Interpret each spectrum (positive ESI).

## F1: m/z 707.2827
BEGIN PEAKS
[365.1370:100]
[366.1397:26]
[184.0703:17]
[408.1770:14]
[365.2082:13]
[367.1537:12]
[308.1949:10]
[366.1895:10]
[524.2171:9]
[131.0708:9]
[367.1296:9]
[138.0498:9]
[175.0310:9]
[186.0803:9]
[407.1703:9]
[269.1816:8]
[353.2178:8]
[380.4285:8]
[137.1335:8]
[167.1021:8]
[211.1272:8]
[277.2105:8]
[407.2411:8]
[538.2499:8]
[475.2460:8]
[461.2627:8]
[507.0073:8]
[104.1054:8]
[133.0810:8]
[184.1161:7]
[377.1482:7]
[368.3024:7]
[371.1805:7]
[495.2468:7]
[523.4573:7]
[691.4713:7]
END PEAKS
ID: [2M+Na]+ of C20H22O5; a weak lead is Di(propylene glycol) dibenzoate, CC(COCC(C)OC(=O)c1ccccc1)OC(=O)c1ccccc1 or something close to it. Another ion of the same compound would help confirm this. (p = 0.55). RT = 378 s.
Annotated peaks: 131.0708: C6H11O3+ | 353.2178: C16H33O8+ | 367.1296: C23H20NaO3+ | 367.1537: C22H23O5+ | 377.1482: C25H22NaO2+ | 407.1703: C21H27O8+ | 461.2627: C28H38NaO4+ | 495.2468: C31H36NaO4+

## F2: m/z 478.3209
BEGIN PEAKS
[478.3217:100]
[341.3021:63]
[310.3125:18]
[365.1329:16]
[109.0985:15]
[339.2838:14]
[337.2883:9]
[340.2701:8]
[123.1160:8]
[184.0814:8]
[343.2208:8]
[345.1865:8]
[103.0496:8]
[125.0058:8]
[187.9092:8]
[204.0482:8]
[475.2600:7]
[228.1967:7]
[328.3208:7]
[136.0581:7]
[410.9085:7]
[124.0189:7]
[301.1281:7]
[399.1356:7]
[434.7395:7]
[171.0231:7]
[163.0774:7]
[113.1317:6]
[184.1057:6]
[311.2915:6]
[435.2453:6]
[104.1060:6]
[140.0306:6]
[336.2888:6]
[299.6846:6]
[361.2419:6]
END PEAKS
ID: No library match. No formula scored well. Low-mass fragments fit 123.1160 C9H15+, 113.1317 C8H17+, 104.1060 C5H14NO+, 103.0496 C3H7N2O2+. RT = 387 s

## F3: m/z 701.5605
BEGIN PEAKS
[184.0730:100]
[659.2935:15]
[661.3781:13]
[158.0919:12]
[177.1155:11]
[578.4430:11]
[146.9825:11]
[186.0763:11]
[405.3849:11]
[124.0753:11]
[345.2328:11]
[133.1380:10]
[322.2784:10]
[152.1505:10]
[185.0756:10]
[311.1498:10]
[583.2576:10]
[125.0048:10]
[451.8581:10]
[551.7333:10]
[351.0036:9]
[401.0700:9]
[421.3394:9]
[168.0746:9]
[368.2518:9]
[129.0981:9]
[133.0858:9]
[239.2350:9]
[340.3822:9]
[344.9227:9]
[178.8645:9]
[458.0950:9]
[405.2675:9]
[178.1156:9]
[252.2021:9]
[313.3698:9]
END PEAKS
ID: C39H78N2O6P+; most likely C39H77N2O6P as [M+H]+. No structure assigned. Likely class: Sphingolipids. (p = 0.74). RT = 433 s.
Annotated peaks: 124.0753: C7H10NO+ | 184.0730: C5H15NO4P+

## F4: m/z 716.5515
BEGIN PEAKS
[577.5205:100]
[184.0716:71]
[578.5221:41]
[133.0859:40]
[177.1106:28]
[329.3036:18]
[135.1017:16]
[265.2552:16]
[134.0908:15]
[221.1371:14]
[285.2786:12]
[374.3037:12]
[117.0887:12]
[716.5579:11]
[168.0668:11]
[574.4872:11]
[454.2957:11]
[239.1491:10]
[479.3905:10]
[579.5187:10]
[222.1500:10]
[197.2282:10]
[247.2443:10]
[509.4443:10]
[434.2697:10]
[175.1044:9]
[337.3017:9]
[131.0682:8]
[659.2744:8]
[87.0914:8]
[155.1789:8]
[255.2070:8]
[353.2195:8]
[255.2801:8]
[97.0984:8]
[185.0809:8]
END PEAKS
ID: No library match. No formula scored well. Low-mass fragments fit 155.1789 C11H23+, 135.1017 C6H15O3+, 87.0914 C4H11N2+. RT = 452 s

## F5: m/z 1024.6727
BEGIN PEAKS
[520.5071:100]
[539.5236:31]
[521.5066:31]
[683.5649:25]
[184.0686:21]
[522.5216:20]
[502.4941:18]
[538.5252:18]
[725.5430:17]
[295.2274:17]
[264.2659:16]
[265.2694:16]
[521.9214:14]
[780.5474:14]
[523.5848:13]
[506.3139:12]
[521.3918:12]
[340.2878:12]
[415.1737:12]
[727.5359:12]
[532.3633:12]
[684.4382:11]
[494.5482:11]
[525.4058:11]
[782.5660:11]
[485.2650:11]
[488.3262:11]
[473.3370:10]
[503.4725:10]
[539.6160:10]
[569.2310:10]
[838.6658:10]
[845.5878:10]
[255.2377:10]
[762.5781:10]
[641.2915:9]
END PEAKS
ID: Best ion formula, uncertain: C52H98NO18+. A better scan would help confirm this. Much of the strong signal is not assigned to this ion. RT = 553 s

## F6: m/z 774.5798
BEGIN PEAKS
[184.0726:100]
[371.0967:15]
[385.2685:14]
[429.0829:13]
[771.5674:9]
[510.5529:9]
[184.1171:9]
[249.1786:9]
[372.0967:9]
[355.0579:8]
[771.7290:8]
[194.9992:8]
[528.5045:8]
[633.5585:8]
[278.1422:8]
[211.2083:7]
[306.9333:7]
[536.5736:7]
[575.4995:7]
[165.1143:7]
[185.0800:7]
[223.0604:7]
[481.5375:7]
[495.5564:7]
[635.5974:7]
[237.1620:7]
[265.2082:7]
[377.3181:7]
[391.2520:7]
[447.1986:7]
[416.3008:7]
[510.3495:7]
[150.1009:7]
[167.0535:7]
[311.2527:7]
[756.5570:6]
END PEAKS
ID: Best ion formula, uncertain: C46H81NO6P+. (p = 0.57). RT = 577 s.
Annotated peaks: 184.0726: C5H15NO4P+ | 385.2685: C18H42O6P+ | 536.5736: C36H74NO+

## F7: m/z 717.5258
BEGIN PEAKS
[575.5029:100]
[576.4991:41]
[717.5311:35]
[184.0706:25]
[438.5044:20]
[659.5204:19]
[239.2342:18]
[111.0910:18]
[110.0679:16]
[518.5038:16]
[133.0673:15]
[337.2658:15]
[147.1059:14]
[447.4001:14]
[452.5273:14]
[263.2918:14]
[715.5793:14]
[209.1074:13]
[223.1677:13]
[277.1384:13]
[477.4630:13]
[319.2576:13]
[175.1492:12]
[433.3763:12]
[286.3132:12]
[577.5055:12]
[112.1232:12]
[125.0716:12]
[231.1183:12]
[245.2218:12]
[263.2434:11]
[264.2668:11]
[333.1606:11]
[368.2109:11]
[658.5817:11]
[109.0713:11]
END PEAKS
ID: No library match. No formula scored well. Low-mass fragments fit 125.0716 C6H9N2O+, 111.0910 C6H11N2+. RT = 620 s

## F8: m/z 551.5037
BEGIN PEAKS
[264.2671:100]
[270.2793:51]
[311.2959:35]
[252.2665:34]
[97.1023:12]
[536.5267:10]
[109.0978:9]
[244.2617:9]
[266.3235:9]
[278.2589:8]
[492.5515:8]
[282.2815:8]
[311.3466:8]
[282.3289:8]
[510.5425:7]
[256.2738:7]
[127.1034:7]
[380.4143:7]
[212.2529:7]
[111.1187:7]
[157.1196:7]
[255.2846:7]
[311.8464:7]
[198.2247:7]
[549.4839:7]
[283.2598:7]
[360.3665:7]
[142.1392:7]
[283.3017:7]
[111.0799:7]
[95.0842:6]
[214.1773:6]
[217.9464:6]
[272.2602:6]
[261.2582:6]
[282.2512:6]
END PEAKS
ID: Best ion formula, uncertain: C35H67O4+. Much of the strong signal is not assigned to this ion. RT = 631 s

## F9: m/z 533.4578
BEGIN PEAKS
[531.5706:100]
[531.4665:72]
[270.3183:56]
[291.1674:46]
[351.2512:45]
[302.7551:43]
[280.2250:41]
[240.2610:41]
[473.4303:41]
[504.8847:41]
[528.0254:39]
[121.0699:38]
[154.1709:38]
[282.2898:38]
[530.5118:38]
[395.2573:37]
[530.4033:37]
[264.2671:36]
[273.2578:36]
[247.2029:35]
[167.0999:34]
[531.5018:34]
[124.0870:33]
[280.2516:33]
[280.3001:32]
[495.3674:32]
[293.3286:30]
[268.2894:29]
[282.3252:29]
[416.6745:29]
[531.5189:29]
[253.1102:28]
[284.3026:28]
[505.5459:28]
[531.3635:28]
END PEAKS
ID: Best ion formula, uncertain: C34H61O4+. Much of the strong signal is not assigned to this ion. RT = 696 s

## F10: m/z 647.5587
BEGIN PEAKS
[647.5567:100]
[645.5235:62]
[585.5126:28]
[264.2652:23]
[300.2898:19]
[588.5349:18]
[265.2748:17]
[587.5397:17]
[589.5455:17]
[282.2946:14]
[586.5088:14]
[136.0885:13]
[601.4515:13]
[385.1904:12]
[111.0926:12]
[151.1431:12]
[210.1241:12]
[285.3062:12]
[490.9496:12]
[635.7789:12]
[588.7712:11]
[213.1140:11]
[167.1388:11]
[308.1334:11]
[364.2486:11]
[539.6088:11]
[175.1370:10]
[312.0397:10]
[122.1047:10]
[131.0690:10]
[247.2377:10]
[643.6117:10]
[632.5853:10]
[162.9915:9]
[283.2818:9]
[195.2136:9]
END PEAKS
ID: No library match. No formula scored well. Neutral losses: C2H4O2 to 587.5397. Low-mass fragments fit 111.0926 C6H11N2+. RT = 719 s

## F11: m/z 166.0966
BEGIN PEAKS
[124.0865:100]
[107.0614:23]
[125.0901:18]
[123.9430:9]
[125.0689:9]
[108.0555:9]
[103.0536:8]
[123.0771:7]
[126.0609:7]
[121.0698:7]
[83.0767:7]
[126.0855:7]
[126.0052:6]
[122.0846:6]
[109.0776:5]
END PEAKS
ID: Best ion formula, uncertain: C8H12N3O+. A better scan would help confirm this. (p = 0.63). RT = 778 s.
Annotated peaks: 108.0555: C5H6N3+ (C3H6O lost) | 124.0865: C6H10N3+ (C2H2O lost)

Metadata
Source given for the study: Pseudomonas aeruginosa group
MS platform: maXis
Health: cystic fibrosis
Setting: pH 5.5
Material: sputum culture in artificial CF medium
Data set: WinCF pH Experiments
